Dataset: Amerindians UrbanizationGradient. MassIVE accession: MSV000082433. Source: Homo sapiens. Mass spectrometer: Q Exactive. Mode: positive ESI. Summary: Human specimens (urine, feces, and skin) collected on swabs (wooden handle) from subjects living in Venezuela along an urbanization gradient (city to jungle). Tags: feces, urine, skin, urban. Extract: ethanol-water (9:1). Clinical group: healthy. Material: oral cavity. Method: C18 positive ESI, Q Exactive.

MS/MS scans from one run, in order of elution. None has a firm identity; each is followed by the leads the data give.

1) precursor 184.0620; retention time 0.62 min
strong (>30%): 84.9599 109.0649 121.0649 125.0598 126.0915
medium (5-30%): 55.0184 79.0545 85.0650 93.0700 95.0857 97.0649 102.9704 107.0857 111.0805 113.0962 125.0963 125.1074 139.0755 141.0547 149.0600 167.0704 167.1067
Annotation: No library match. No formula scored well. Mass differences fit C5H7NO3 to 55.0184. Small ions: 107.0857 C8H11+, 95.0857 C7H11+, 93.0700 C7H9+, 85.0650 C5H9O+, 79.0545 C6H7+, 55.0184 C3H3O+.

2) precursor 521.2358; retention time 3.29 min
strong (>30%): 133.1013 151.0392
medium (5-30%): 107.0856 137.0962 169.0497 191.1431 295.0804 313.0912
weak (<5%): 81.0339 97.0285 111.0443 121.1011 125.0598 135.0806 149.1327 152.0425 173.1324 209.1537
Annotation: Likely formula C27H36O10 ([M+H]+, ion C27H37O10+). Likely class: Tannins. Estimated probability 0.88.
Candidates for C27H36O10 [M+H]+, with the chance of each: 16% COc1cc(C(=O)OCC2OC(OC(C)C=CC3C(C)=CC(=O)CC3(C)C)C(O)C(O)C2O)ccc1O (in silico); 84% something else

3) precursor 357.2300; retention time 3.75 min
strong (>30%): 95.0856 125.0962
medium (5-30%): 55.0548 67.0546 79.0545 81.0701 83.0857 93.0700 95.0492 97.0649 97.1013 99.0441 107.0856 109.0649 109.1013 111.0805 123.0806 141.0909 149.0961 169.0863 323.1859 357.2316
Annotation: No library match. No formula scored well. Small ions: 109.1013 C8H13+, 107.0856 C8H11+, 97.1013 C7H13+, 95.0856 C7H11+, 83.0857 C6H11+, 81.0701 C6H9+, 67.0546 C5H7+, 55.0548 C4H7+.
